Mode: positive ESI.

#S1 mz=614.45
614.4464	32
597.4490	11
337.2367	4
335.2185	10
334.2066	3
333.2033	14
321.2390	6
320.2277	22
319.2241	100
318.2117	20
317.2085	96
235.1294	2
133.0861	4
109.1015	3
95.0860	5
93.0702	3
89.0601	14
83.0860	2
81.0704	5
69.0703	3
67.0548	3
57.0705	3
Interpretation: Tentative composition C36H62NaO6+. What was isolated is the M+1 isotope of that ion. tR 8.3 min.

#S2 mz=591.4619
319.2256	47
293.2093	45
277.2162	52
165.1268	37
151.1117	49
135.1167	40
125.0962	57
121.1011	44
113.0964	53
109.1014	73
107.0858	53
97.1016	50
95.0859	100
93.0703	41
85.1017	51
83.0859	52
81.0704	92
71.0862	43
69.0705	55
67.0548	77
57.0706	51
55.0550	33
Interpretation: Small ions: 135.1167 C10H15+, 121.1011 C9H13+, 113.0964 C7H13O+, 109.1014 C8H13+, 107.0858 C8H11+, 97.1016 C7H13+, 95.0859 C7H11+, 93.0703 C7H9+, 85.1017 C6H13+, 83.0859 C6H11+, 81.0704 C6H9+, 71.0862 C5H11+, 69.0705 C5H9+, 67.0548 C5H7+, 57.0706 C4H9+, 55.0550 C4H7+. tR 8.3 min.

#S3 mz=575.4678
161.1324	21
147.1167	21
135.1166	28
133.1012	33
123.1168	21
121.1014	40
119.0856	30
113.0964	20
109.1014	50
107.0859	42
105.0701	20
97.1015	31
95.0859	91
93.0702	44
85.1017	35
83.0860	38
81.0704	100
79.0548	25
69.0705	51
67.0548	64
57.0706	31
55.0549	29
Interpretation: Small ions: 161.1324 C12H17+, 147.1167 C11H15+, 135.1166 C10H15+, 133.1012 C10H13+, 123.1168 C9H15+, 121.1014 C9H13+, 119.0856 C9H11+, 113.0964 C7H13O+, 109.1014 C8H13+, 107.0859 C8H11+, 105.0701 C8H9+, 97.1015 C7H13+, 95.0859 C7H11+, 93.0702 C7H9+, 85.1017 C6H13+, 83.0860 C6H11+, 81.0704 C6H9+, 79.0548 C6H7+, 69.0705 C5H9+, 67.0548 C5H7+, 57.0706 C4H9+, 55.0549 C4H7+. tR 8.3 min.

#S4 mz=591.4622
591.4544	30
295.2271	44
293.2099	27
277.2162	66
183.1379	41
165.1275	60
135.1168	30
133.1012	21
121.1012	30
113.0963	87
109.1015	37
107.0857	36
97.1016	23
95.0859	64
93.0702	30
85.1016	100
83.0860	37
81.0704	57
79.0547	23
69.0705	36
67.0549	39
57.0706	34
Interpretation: Small ions: 135.1168 C10H15+, 133.1012 C10H13+, 121.1012 C9H13+, 109.1015 C8H13+, 107.0857 C8H11+, 97.1016 C7H13+, 95.0859 C7H11+, 93.0702 C7H9+, 85.1016 C6H13+, 83.0860 C6H11+, 81.0704 C6H9+, 79.0547 C6H7+, 69.0705 C5H9+, 67.0549 C5H7+, 57.0706 C4H9+. tR 8.3 min.

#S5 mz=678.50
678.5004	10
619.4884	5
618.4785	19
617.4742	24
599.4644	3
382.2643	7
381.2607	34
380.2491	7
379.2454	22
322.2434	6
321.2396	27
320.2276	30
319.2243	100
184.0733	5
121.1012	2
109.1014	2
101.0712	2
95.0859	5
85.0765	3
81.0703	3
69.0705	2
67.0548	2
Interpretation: Small ions: 95.0859 C7H11+. tR 8.2 min.

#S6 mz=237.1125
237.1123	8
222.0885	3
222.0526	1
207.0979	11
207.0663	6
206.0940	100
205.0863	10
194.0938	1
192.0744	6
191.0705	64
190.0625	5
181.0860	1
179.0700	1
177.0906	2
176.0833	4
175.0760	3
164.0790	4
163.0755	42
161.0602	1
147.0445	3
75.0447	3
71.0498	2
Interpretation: Not annotated. tR 8.5 min.

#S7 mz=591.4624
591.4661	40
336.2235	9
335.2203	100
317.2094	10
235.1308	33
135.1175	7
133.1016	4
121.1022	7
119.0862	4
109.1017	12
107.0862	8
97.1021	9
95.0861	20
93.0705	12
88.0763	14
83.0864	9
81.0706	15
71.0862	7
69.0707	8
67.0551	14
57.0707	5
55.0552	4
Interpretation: Small ions: 135.1175 C10H15+, 121.1022 C9H13+, 109.1017 C8H13+, 107.0862 C8H11+, 97.1021 C7H13+, 95.0861 C7H11+, 93.0705 C7H9+, 88.0763 C4H10NO+, 83.0864 C6H11+, 81.0706 C6H9+, 71.0862 C5H11+, 69.0707 C5H9+, 67.0551 C5H7+. tR 8.5 min.

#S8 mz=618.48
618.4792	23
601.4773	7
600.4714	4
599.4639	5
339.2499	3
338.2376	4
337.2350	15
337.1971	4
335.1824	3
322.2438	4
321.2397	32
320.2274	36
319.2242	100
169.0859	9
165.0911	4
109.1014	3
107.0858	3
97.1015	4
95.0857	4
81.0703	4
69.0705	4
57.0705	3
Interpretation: Tentative composition C36H66NaO6+. What was isolated is the M+1 isotope of that ion. tR 8.3 min.

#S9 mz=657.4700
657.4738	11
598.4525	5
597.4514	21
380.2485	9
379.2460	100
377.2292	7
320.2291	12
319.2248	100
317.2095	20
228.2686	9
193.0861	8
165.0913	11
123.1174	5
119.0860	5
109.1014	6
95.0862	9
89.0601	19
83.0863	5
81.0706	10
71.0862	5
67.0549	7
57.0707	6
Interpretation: Small ions: 109.1014 C8H13+, 95.0862 C7H11+, 89.0601 C4H9O2+, 83.0863 C6H11+, 81.0706 C6H9+, 71.0862 C5H11+, 67.0549 C5H7+, 57.0707 C4H9+. Often a marker: 89.0601 (polyethylene glycol unit); isomers are possible. tR 8.5 min.

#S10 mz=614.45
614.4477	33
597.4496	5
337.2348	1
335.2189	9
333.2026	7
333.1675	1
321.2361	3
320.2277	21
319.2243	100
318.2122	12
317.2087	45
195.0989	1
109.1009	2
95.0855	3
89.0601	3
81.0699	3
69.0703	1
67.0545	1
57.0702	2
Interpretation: Tentative composition C36H62NaO6+. What was isolated is the M+1 isotope of that ion. tR 8.3 min.

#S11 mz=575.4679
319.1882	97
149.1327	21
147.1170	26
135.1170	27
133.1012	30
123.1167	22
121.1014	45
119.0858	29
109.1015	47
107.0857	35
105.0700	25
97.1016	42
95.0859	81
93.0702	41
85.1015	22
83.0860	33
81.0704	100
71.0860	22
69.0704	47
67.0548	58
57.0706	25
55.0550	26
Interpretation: Small ions: 149.1327 C11H17+, 147.1170 C11H15+, 135.1170 C10H15+, 133.1012 C10H13+, 123.1167 C9H15+, 121.1014 C9H13+, 119.0858 C9H11+, 109.1015 C8H13+, 107.0857 C8H11+, 105.0700 C8H9+, 97.1016 C7H13+, 95.0859 C7H11+, 93.0702 C7H9+, 85.1015 C6H13+, 83.0860 C6H11+, 81.0704 C6H9+, 71.0860 C5H11+, 69.0704 C5H9+, 67.0548 C5H7+, 57.0706 C4H9+, 55.0550 C4H7+. tR 8.3 min.

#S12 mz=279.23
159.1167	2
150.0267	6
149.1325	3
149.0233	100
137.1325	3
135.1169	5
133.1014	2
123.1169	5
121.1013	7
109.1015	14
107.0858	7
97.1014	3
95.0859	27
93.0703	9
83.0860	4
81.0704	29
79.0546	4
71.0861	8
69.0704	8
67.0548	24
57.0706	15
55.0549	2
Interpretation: Small ions: 135.1169 C10H15+, 123.1169 C9H15+, 71.0861 C5H11+, 69.0704 C5H9+, 67.0548 C5H7+, 57.0706 C4H9+. tR 8.3 min.

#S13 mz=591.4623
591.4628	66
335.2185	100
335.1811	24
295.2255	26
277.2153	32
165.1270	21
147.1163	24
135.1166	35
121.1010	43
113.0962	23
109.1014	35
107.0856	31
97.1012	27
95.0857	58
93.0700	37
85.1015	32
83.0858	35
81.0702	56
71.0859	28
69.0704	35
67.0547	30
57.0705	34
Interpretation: Small ions: 147.1163 C11H15+, 135.1166 C10H15+, 121.1010 C9H13+, 109.1014 C8H13+, 107.0856 C8H11+, 97.1012 C7H13+, 95.0857 C7H11+, 93.0700 C7H9+, 85.1015 C6H13+, 83.0858 C6H11+, 81.0702 C6H9+, 71.0859 C5H11+, 69.0704 C5H9+, 67.0547 C5H7+, 57.0705 C4H9+. tR 8.4 min.

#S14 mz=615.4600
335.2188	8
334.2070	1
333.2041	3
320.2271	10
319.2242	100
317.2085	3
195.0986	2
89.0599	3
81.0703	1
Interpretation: Unknown. tR 8.4 min.

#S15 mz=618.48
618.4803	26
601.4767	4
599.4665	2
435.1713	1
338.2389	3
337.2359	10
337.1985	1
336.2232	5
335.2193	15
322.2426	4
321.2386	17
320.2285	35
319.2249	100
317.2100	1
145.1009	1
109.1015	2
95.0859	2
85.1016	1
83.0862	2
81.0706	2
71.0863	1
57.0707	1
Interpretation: Tentative composition C36H66NaO6+. What was isolated is the M+1 isotope of that ion. tR 8.4 min.

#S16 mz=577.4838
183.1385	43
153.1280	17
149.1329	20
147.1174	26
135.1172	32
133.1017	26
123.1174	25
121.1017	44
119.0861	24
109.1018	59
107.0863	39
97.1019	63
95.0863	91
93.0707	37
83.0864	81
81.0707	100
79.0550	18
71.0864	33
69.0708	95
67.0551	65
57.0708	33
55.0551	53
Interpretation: Small ions: 153.1280 C10H17O+, 149.1329 C11H17+, 147.1174 C11H15+, 135.1172 C10H15+, 133.1017 C10H13+, 123.1174 C9H15+, 121.1017 C9H13+, 119.0861 C9H11+, 109.1018 C8H13+, 107.0863 C8H11+, 97.1019 C7H13+, 95.0863 C7H11+, 93.0707 C7H9+, 83.0864 C6H11+, 81.0707 C6H9+, 79.0550 C6H7+, 71.0864 C5H11+, 69.0708 C5H9+, 67.0551 C5H7+, 57.0708 C4H9+, 55.0551 C4H7+. tR 8.4 min.

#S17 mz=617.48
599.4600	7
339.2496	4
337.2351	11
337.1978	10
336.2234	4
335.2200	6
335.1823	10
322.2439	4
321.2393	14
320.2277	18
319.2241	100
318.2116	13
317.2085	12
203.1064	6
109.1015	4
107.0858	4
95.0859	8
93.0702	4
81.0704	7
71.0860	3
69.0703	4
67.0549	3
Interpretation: Small ions: 95.0859 C7H11+, 81.0704 C6H9+. tR 8.2 min.

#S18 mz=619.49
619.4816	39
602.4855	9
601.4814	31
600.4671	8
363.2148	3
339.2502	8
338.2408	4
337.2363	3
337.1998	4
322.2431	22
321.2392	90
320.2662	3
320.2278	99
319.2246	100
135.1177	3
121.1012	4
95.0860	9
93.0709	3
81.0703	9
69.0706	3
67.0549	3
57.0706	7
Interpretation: Small ions: 95.0860 C7H11+, 81.0703 C6H9+, 57.0706 C4H9+. tR 8.4 min.

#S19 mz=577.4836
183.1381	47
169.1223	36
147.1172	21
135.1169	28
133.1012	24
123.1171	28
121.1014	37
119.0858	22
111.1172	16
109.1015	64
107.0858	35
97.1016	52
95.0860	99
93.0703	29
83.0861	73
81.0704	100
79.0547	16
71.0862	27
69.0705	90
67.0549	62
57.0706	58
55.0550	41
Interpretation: Small ions: 147.1172 C11H15+, 135.1169 C10H15+, 133.1012 C10H13+, 123.1171 C9H15+, 121.1014 C9H13+, 119.0858 C9H11+, 111.1172 C8H15+, 109.1015 C8H13+, 107.0858 C8H11+, 97.1016 C7H13+, 95.0860 C7H11+, 93.0703 C7H9+, 83.0861 C6H11+, 81.0704 C6H9+, 79.0547 C6H7+, 71.0862 C5H11+, 69.0705 C5H9+, 67.0549 C5H7+, 57.0706 C4H9+, 55.0550 C4H7+. tR 8.4 min.

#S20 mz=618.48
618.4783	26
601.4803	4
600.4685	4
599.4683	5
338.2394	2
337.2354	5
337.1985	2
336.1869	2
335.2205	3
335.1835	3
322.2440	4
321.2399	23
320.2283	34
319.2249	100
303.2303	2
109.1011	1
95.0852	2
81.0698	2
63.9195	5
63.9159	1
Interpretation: Tentative composition C36H66NaO6+. What was isolated is the M+1 isotope of that ion. tR 8.4 min.

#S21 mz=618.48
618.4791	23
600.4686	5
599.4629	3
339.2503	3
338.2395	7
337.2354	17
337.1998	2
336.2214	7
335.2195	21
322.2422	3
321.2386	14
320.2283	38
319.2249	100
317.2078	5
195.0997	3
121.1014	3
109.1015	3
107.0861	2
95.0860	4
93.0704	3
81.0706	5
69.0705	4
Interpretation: Tentative composition C36H66NaO6+. What was isolated is the M+1 isotope of that ion. tR 8.5 min.

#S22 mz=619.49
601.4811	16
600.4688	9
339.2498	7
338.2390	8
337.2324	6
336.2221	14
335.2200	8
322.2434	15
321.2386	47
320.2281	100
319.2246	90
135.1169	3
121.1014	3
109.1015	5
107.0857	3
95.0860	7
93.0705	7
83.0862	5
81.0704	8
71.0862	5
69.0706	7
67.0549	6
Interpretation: Small ions: 109.1015 C8H13+, 95.0860 C7H11+, 93.0705 C7H9+, 83.0862 C6H11+, 81.0704 C6H9+, 69.0706 C5H9+, 67.0549 C5H7+. tR 8.4 min.

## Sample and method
Species: Euphorbiaceae
Instrument: Q-Exactive Plus
Preparation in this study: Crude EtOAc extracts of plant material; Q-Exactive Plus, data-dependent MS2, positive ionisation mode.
Setting: New Caledonia
Extract: ethyl acetate
Method: Q-Exactive Plus, ddMS2, positive mode
Material: plant crude extract
Data set: New Caledonian Euphorbiaceae part1
